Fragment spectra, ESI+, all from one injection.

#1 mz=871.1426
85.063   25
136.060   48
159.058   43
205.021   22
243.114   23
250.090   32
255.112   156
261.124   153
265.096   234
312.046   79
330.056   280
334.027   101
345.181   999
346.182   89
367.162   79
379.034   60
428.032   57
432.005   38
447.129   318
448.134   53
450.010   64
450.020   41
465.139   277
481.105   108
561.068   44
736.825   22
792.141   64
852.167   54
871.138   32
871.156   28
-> Likely multiply charged ion. This ion alone may not settle the call. (p = 0.90). Observed at 6.5 min. Collision energy 15.

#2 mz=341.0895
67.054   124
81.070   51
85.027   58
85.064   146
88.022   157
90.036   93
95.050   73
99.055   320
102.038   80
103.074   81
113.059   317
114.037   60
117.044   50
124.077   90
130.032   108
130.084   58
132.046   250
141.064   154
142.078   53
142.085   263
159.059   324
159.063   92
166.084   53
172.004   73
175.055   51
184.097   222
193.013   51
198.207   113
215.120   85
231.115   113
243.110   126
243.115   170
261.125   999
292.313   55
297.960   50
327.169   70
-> Precursor loses HPO3 to 261.125, H3PO4 to 243.110. Observed at 6.5 min. Collision energy 15.

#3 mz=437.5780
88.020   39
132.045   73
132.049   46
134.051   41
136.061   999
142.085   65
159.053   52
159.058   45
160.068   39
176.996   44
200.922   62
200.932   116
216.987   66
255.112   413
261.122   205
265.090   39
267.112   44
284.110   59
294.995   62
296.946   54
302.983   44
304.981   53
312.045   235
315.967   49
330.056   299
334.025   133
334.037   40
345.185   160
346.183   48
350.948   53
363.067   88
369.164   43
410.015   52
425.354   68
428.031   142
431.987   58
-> Likely multiply charged ion. This ion alone may not settle the call. (p = 0.90). Observed at 6.5 min. Collision energy 15.

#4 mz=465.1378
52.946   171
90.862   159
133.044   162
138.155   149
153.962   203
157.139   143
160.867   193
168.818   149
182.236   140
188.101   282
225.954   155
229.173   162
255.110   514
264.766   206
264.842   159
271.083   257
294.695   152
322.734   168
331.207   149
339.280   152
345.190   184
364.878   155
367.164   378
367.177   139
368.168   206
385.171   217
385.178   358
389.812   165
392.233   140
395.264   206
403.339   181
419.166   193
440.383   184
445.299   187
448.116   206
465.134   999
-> Precursor loses HPO3 to 385.171, H3PO4 to 367.164. Observed at 6.5 min. Collision energy 15.

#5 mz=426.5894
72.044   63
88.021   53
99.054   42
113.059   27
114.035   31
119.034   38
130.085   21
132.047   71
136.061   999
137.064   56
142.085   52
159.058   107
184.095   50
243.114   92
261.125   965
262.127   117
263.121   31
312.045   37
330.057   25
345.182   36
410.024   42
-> Likely multiply charged ion. This ion alone may not settle the call. (p = 0.90). Observed at 6.6 min. Collision energy 15.

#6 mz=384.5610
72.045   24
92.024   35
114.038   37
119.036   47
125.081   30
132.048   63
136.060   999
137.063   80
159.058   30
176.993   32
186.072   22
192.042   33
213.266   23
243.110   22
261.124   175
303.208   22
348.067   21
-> Likely multiply charged ion. This ion alone may not settle the call. (p = 0.90). Observed at 6.6 min. Collision energy 15.

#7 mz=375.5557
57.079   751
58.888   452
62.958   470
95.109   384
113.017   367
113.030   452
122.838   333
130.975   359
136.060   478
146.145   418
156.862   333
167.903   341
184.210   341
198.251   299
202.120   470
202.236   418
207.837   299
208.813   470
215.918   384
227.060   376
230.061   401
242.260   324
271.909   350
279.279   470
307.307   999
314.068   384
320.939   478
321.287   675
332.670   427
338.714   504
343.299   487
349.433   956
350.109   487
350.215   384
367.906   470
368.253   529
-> Likely multiply charged ion. This ion alone may not settle the call. (p = 0.90). Observed at 6.6 min. Collision energy 15.

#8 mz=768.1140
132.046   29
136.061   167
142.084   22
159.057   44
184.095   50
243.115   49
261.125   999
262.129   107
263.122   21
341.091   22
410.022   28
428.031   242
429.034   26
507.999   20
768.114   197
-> Likely formula C21H36N7O16P3S ([M+H]+, ion C21H37N7O16P3S+). Likely class: Purine nucleotides. (p = 0.97). Observed at 6.6 min. Collision energy 15.
Chance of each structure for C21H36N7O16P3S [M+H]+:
Coenzyme a, CC(C)(COP(=O)(O)OP(=O)(O)OCC1OC(n2cnc3c(N)ncnc32)C(O)C1OP(=O)(O)O)C(O)C(=O)NCCC(=O)NCCS, p=0.30
none of these, p=0.70

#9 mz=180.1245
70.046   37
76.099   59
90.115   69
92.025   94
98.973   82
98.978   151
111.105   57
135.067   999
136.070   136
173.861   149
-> [M+H]+ of C6H18N3OP; a weak lead is Hexamethylphosphoramide, CN(C)P(=O)(N(C)C)N(C)C or something close to it. (p = 0.53). Observed at 7.2 min. Collision energy 15.
Chance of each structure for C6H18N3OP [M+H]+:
Hexamethylphosphoramide, CN(C)P(=O)(N(C)C)N(C)C, p=0.48
none of these, p=0.52
Annotated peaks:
135.067 C4H12N2OP+

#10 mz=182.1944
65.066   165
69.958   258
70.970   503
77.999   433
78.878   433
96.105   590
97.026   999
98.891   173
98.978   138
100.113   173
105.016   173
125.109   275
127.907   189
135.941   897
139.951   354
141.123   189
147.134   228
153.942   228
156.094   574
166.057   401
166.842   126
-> Not annotated. Observed at 7.8 min. Collision energy 15.

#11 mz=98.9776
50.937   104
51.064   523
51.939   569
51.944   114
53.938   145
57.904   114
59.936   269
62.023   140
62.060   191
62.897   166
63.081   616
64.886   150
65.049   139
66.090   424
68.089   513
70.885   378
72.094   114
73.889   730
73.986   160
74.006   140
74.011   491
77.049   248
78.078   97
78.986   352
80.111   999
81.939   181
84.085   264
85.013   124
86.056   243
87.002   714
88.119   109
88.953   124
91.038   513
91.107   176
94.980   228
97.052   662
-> Unassigned. The spectrum may be mixed. Observed at 8.9 min. Collision energy 15.

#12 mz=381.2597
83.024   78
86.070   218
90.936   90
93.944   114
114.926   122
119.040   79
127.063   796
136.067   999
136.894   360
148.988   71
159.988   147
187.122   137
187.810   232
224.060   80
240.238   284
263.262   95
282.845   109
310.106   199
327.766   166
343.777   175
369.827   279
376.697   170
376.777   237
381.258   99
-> Precursor loses C2H8NO4P to 240.238. Observed at 10.2 min. Collision energy 15.

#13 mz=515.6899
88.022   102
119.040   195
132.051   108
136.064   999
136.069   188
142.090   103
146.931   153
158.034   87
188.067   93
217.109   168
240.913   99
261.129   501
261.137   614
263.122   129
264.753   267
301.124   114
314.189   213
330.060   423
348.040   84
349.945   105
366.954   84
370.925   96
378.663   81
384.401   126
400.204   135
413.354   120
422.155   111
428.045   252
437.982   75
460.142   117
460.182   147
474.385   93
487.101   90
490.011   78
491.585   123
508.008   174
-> Likely multiply charged ion. This ion alone may not settle the call. (p = 0.90). Observed at 10.7 min. Collision energy 15.

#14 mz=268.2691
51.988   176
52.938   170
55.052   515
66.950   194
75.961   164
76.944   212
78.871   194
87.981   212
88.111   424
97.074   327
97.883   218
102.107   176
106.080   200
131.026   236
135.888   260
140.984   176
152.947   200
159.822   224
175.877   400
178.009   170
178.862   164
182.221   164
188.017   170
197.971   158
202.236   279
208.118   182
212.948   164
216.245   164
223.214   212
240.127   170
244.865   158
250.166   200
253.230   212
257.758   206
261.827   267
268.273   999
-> Not annotated. Observed at 11.0 min. Collision energy 15.

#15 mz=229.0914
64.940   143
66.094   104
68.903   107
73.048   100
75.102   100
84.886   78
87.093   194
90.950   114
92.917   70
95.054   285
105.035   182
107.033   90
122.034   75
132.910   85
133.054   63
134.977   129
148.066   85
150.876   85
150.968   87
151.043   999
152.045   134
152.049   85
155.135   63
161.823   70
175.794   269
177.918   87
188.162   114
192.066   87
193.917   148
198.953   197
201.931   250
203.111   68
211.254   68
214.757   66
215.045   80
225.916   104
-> Precursor loses C6H6 to 151.043. Observed at 11.4 min. Collision energy 15.

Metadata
MS platform: Waters SYNAPT G2-S
